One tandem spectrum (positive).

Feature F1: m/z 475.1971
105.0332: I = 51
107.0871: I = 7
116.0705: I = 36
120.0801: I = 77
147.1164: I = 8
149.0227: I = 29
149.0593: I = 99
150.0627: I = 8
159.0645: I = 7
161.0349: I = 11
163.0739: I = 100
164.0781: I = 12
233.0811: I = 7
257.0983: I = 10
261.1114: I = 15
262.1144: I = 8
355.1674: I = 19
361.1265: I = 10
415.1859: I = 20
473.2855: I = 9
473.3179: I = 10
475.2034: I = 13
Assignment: Fragments with one fitting formula: 116.0705 C5H10NO2+, 107.0871 C8H11+. Retention time: 342 s.

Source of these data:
Sample origin: Homo sapiens
Instrument: maXis
Preparation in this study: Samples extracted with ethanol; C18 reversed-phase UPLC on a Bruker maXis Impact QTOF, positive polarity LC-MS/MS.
Clinical group: healthy late preterm infant
Method: C18 RP-UPLC maXis Impact positive mode
Material: feces
